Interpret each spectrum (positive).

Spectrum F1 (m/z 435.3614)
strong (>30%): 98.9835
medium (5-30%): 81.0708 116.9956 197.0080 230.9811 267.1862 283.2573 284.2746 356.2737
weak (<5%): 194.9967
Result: Ion formula probably C24H52O4P+. (p = 0.62). Elutes at 8.1 min.
Annotated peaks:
- 98.9835 H4O4P+
Possible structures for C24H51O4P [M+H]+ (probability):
- Tris(2-ethylhexyl)phosphate, CCCCC(CC)COP(=O)(OCC(CC)CCCC)OCC(CC)CCCC, p=0.26
- other, p=0.74

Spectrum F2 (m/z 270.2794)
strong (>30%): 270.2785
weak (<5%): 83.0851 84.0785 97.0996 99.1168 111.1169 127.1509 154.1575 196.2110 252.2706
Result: Ion formula probably C17H36NO+. Elutes at 8.1 min.

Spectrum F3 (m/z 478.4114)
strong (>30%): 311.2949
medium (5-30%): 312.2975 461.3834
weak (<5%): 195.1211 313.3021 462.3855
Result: Ion formula C26H56NO6+; adduct and structure open. Some main peaks are unassigned, so the spectrum may be mixed. Elutes at 8.2 min.

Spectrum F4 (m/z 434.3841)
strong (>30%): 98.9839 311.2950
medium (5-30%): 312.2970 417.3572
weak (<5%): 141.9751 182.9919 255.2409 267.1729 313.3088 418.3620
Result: Ion formula C24H52NO5+; adduct and structure open. Some main peaks are unassigned, so the spectrum may be mixed. Elutes at 8.2 min.

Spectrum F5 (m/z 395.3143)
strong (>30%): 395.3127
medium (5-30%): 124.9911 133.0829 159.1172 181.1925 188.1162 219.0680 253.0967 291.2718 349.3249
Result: Ion formula probably C24H43O4+. This scan alone may not settle the call. Elutes at 8.2 min.

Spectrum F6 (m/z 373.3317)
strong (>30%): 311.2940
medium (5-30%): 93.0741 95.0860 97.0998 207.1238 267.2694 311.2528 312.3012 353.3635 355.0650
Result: Ion C22H45O4+, likely [M+H]+ of C22H44O4; structure open. Class: Fatty Acyls. This scan alone may not settle the call. (p = 0.78). Elutes at 8.2 min.
Annotated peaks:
- 95.0860 C7H11+
- 311.2940 C20H39O2+
Possible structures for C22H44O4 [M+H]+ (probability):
- 2-(2-hydroxyethoxy)ethyl octadecanoate, CCCCCCCCCCCCCCCCCC(=O)OCCOCCO, p=0.37
- 2-(2-hydroxyethoxy)ethyl 16-methylheptadecanoate, CC(C)CCCCCCCCCCCCCCC(=O)OCCOCCO, p=0.13
- 2-(2-hydroxyethoxy)ethyl 2-octyldecanoate, CCCCCCCCC(CCCCCCCC)C(=O)OCCOCCO, p=0.04
- other, p=0.46

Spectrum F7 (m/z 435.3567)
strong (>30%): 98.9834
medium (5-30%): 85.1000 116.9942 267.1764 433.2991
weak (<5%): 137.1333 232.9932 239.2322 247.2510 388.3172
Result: Tentatively Tris(2-ethylhexyl)phosphate, CCCCC(CC)COP(=O)(OCC(CC)CCCC)OCC(CC)CCCC (C24H51O4P, [M+H]+). Class: Organic phosphoric acids and derivatives. This scan alone may not settle the call. (p = 0.52). Elutes at 8.2 min.
Annotated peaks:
- 85.1000 C6H13+
- 98.9834 H4O4P+
Possible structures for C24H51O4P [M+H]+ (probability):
- Tris(2-ethylhexyl)phosphate, CCCCC(CC)COP(=O)(OCC(CC)CCCC)OCC(CC)CCCC, p=0.52
- trioctyl phosphate, CCCCCCCCOP(=O)(OCCCCCCCC)OCCCCCCCC, p=0.11
- tris(6-methylheptan-2-yl) phosphate, CC(C)CCCC(C)OP(=O)(OC(C)CCCC(C)C)OC(C)CCCC(C)C, p=0.05
- trioctan-4-yl phosphate, CCCCC(CCC)OP(=O)(OC(CCC)CCCC)OC(CCC)CCCC, p=0.03
- tris(5-methylheptyl) phosphate, CCC(C)CCCCOP(=O)(OCCCCC(C)CC)OCCCCC(C)CC, p=0.03
- other, p=0.26

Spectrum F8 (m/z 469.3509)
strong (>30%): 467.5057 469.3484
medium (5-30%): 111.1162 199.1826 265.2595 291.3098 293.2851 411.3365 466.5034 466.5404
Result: By mass alone: 111.1162 C8H15+. Elutes at 8.3 min.

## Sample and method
Organism: Homo sapiens
MS platform: maXis impact HD
Material: stool (fecal swab)
Extract: 90% ethanol-water
Method: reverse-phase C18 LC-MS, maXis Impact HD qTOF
Dataset: American Gut Phase 1 - Metabolomics
